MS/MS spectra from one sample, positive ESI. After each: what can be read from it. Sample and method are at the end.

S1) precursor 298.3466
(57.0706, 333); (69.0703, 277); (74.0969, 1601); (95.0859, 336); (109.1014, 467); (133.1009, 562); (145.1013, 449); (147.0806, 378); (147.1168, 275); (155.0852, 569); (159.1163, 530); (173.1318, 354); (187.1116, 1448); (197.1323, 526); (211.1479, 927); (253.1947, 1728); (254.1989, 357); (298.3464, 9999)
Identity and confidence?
The ion is C20H44N+. It comes off at 11.0 min.

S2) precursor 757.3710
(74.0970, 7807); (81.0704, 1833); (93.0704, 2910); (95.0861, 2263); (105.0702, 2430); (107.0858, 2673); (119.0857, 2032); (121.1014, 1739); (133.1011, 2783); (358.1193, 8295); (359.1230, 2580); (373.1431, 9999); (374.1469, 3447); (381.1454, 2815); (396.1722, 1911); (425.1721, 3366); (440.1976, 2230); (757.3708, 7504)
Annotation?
Low-mass fragments fit 119.0857 C9H11+, 107.0858 C8H11+, 105.0702 C8H9+, 95.0861 C7H11+, 93.0704 C7H9+, 81.0704 C6H9+. It comes off at 11.1 min.

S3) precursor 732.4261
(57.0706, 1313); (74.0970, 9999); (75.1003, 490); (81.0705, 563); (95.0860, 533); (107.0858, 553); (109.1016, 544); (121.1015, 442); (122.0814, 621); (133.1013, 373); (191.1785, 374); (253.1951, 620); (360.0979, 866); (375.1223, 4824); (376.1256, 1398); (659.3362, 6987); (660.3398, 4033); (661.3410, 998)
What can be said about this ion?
Low-mass fragments fit 122.0814 C4H12NO3+, 109.1016 C8H13+, 107.0858 C8H11+, 95.0860 C7H11+, 81.0705 C6H9+, 74.0970 C4H12N+. Formula candidates: C47H58NO6+, score 0.30. It comes off at 10.9 min.

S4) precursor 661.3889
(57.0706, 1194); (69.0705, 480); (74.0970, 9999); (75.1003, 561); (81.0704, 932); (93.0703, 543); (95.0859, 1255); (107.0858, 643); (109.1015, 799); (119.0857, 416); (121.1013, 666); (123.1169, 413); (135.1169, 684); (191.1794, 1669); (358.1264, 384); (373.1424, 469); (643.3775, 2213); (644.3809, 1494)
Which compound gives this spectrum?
Low-mass fragments fit 109.1015 C8H13+, 107.0858 C8H11+, 95.0859 C7H11+, 93.0703 C7H9+, 81.0704 C6H9+, 74.0970 C4H12N+. It comes off at 11.1 min.

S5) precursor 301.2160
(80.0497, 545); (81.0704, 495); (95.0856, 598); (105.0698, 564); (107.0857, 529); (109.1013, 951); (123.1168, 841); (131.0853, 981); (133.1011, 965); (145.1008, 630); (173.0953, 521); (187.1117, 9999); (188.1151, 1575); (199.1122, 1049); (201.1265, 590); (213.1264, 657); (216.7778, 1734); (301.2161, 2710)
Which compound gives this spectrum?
Ion C20H29O2+, likely [M+H]+ of C20H28O2; structure open. Class: Prenol lipids. It comes off at 10.8 min.
Fragment ions: 81.0704 C6H9+; 95.0856 C7H11+; 105.0698 C8H9+ (C12H20O2 lost); 107.0857 C8H11+ (C12H18O2 lost); 109.1013 C8H13+ (C12H16O2 lost); 187.1117 C13H15O+ (C7H14O lost); 199.1122 C14H15O+ (C6H14O lost); 301.2161 C20H29O2+ precursor

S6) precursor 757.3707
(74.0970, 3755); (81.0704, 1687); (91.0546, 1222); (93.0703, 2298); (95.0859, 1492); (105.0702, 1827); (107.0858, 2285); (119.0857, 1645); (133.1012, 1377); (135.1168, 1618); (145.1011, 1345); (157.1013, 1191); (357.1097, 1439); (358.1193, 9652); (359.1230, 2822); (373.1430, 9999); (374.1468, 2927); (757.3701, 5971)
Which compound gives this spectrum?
Low-mass fragments fit 157.1013 C12H13+, 119.0857 C9H11+, 107.0858 C8H11+, 105.0702 C8H9+, 95.0859 C7H11+, 93.0703 C7H9+, 91.0546 C7H7+, 81.0704 C6H9+, 74.0970 C4H12N+. It comes off at 11.0 min.

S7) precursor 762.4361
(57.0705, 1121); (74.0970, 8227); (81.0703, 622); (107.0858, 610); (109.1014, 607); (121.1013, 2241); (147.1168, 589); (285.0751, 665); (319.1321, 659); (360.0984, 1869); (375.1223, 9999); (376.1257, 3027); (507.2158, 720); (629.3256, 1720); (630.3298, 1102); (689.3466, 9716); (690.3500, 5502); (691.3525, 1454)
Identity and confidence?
Low-mass fragments fit 109.1014 C8H13+, 107.0858 C8H11+, 81.0703 C6H9+, 74.0970 C4H12N+. It comes off at 11.0 min.

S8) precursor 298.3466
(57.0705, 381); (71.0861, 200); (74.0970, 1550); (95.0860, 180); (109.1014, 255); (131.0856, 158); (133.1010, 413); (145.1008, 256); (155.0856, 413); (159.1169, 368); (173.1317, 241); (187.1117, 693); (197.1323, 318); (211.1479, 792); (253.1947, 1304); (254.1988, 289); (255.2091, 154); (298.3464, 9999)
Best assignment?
The ion is C20H44N+. It comes off at 11.2 min.

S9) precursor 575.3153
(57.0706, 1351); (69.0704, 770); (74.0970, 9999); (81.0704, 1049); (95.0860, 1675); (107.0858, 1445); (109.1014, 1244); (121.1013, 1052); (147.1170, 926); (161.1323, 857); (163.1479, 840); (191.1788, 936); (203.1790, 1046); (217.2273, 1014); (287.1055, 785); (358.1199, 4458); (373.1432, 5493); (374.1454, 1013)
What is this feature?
Low-mass fragments fit 163.1479 C12H19+, 161.1323 C12H17+, 109.1014 C8H13+, 107.0858 C8H11+, 95.0860 C7H11+, 81.0704 C6H9+, 74.0970 C4H12N+, 69.0704 C5H9+. It comes off at 11.3 min.

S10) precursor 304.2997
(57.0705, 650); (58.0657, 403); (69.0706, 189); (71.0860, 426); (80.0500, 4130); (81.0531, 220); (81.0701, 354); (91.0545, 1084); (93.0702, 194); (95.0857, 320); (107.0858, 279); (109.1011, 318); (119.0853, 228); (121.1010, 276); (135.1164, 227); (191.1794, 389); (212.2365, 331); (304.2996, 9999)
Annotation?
Tentatively Benzododecinium, CCCCCCCCCCCC[N+](C)(C)Cc1ccccc1 or a related isomer (C21H38N, [M]+). It comes off at 11.3 min.
Fragment ions: 57.0705 C4H9+; 58.0657 C3H8N+; 69.0706 C5H9+; 71.0860 C5H11+; 80.0500 C5H6N+; 81.0701 C6H9+; 91.0545 C7H7+; 93.0702 C7H9+; 95.0857 C7H11+; 107.0858 C8H11+ (C13H27N lost); 109.1011 C8H13+ (C13H25N lost); 119.0853 C9H11+ (C12H27N lost); 191.1794 C14H23+ (C7H15N lost); 304.2996 C21H38N+ precursor
Structure candidates for C21H38N [M]+, most likely first: Benzododecinium, CCCCCCCCCCCC[N+](C)(C)Cc1ccccc1, p=66%; Cetylpyridinium, CCCCCCCCCCCCCCCC[n+]1ccccc1, p=6%; other, p=28%

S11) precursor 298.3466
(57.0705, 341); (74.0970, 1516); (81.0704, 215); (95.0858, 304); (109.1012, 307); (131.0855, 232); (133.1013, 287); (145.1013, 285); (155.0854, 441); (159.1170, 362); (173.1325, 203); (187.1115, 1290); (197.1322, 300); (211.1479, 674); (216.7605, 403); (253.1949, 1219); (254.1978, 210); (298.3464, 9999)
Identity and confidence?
The ion is C20H44N+. It comes off at 11.1 min.

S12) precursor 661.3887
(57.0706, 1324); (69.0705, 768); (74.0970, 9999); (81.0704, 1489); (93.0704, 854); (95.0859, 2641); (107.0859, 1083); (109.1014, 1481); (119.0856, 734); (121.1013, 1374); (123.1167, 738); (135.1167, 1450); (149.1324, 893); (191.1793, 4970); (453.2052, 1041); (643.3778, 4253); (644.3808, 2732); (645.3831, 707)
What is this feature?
Low-mass fragments fit 149.1324 C11H17+, 119.0856 C9H11+, 109.1014 C8H13+, 107.0859 C8H11+, 95.0859 C7H11+, 93.0704 C7H9+, 81.0704 C6H9+, 74.0970 C4H12N+. It comes off at 11.2 min.

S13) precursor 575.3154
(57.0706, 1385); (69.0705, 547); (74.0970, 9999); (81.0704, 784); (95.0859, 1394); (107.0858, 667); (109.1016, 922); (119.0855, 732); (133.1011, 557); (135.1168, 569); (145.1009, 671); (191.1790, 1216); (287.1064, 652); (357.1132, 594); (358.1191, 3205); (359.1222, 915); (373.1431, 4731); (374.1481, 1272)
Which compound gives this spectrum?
Low-mass fragments fit 119.0855 C9H11+, 109.1016 C8H13+, 107.0858 C8H11+, 95.0859 C7H11+, 81.0704 C6H9+, 74.0970 C4H12N+. It comes off at 11.0 min.

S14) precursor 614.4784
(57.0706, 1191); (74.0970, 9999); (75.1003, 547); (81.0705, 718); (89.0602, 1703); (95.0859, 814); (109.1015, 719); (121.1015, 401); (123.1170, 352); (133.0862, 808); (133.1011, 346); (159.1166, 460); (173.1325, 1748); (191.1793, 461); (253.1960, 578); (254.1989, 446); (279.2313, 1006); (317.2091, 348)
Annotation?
Ion formula probably C38H64NO5+. It comes off at 10.9 min.
Fragment ions: 57.0706 C4H9+; 81.0705 C6H9+; 95.0859 C7H11+; 109.1015 C8H13+; 191.1793 C14H23+; 253.1960 C19H25+; 279.2313 C18H31O2+

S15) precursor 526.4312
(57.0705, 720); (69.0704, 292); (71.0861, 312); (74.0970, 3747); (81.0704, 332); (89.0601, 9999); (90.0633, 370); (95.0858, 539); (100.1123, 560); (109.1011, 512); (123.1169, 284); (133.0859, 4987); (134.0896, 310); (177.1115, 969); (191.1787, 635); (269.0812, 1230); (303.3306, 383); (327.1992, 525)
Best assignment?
Ion formula probably C27H60NO8+. It comes off at 11.3 min.
Fragment ions: 57.0705 C4H9+; 95.0858 C7H11+; 109.1011 C8H13+

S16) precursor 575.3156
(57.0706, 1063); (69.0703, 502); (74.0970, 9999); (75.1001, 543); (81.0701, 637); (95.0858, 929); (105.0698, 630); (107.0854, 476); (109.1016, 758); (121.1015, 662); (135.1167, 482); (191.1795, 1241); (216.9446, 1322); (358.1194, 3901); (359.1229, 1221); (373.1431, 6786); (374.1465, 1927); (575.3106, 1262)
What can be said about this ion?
Low-mass fragments fit 109.1016 C8H13+, 105.0698 C8H9+, 95.0858 C7H11+, 81.0701 C6H9+, 74.0970 C4H12N+, 69.0703 C5H9+. It comes off at 11.2 min.

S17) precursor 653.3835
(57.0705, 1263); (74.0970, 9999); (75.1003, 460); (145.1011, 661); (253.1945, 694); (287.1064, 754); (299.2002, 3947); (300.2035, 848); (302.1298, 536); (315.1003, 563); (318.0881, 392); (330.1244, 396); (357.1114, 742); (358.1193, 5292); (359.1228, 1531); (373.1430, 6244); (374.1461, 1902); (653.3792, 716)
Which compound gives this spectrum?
Low-mass fragments fit 74.0970 C4H12N+. It comes off at 10.9 min.

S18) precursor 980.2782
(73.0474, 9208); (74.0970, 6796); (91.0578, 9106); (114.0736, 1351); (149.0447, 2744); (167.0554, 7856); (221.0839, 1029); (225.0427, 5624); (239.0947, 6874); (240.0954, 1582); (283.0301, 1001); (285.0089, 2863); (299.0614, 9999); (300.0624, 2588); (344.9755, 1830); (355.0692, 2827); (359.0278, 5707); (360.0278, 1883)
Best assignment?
Reads as siloxane background ion. It comes off at 11.2 min.

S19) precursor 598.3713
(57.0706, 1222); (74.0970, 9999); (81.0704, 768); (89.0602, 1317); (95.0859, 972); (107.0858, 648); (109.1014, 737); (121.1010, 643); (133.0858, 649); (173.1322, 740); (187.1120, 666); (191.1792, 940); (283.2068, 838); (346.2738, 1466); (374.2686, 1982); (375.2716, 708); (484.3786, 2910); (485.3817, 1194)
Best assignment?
Low-mass fragments fit 109.1014 C8H13+, 107.0858 C8H11+, 95.0859 C7H11+, 89.0602 C4H9O2+, 81.0704 C6H9+, 74.0970 C4H12N+. It comes off at 11.0 min.

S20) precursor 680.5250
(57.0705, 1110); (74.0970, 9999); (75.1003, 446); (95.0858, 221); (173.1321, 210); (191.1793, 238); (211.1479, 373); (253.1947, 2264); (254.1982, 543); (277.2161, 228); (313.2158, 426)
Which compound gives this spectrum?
Ion formula probably C43H70NO5+. It comes off at 11.0 min.
Fragment ions: 57.0705 C4H9+; 253.1947 C19H25+; 313.2158 C21H29O2+

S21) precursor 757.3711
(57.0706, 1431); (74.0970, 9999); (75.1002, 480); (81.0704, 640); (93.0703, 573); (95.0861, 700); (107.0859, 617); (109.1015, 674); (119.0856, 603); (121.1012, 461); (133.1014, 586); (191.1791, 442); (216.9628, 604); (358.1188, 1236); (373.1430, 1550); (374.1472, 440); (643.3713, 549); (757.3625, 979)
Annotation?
Low-mass fragments fit 119.0856 C9H11+, 109.1015 C8H13+, 107.0859 C8H11+, 95.0861 C7H11+, 93.0703 C7H9+, 81.0704 C6H9+, 74.0970 C4H12N+. It comes off at 11.2 min.

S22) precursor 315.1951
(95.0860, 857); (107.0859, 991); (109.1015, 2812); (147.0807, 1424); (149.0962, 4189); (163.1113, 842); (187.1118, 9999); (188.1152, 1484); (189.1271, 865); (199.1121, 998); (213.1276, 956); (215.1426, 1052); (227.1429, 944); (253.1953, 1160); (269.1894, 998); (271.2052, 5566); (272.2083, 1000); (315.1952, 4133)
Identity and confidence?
Tentatively CC(C)c1ccc2c(c1)C(=O)CC1C(C)(C(=O)O)CCCC21C or a related isomer (C20H26O3, [M+H]+). It comes off at 10.9 min.
Fragment ions: 95.0860 C7H11+; 107.0859 C8H11+; 109.1015 C8H13+; 147.0807 C10H11O+ (C10H16O2 lost); 163.1113 C11H15O+ (C9H12O2 lost); 187.1118 C13H15O+ (C7H12O2 lost); 189.1271 C13H17O+ (C7H10O2 lost); 199.1121 C14H15O+ (C6H12O2 lost); 213.1276 C15H17O+ (C5H10O2 lost); 215.1426 C15H19O+ (C5H8O2 lost); 227.1429 C16H19O+ (C4H8O2 lost); 253.1953 C19H25+ (CH2O3 lost); 269.1894 C19H25O+ (CH2O2 lost); 271.2052 C19H27O+ (CO2 lost); 315.1952 C20H27O3+ precursor
Structure candidates for C20H26O3 [M+H]+, most likely first: CC(C)c1ccc2c(c1)C(=O)CC1C(C)(C(=O)O)CCCC21C, p=13%; CC(C)c1ccc2c(c1)C(=O)CC1C(C)(OC=O)CCCC21C, p=5%; C=C(CO)c1ccc2c(c1)CCC1C(C)(C(=O)O)CCCC21C, p=5%; other, p=77%

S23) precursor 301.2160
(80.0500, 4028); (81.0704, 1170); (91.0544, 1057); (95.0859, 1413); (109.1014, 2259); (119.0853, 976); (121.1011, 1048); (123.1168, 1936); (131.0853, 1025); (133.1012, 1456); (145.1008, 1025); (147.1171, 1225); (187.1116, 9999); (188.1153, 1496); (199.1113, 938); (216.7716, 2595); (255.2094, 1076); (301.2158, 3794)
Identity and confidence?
Ion C20H29O2+, likely [M+H]+ of C20H28O2; structure open. It comes off at 11.1 min.
Fragment ions: 81.0704 C6H9+; 91.0544 C7H7+; 95.0859 C7H11+; 109.1014 C8H13+ (C12H16O2 lost); 119.0853 C9H11+ (C11H18O2 lost); 187.1116 C13H15O+ (C7H14O lost); 199.1113 C14H15O+ (C6H14O lost); 301.2158 C20H29O2+ precursor

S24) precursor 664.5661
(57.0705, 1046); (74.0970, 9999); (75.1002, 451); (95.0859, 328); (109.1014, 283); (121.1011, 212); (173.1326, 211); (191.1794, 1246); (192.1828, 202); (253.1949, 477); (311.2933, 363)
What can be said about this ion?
Formula candidates: C44H74NO3+, score 0.80. If C44H74NO3+: main product ions: 253.1949 C19H25+, 191.1794 C14H23+, 57.0705 C4H9+. It comes off at 11.3 min.

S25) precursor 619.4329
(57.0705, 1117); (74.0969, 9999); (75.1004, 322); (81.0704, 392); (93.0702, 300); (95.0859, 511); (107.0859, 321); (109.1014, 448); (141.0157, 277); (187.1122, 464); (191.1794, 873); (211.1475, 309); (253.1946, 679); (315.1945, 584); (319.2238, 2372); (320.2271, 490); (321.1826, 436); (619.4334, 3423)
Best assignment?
Ion formula probably C38H60NaO5+. Another ion of the same compound would help confirm this. Some main peaks are unassigned, so the spectrum may be mixed. It comes off at 10.9 min.

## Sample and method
Source given for the study: environmental samples
MS platform: Q Exactive HF
Preparation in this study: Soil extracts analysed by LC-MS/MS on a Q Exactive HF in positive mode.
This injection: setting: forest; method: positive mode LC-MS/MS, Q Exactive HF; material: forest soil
Study: Tuebingen Forest Soil Meta-Metabolome
Repository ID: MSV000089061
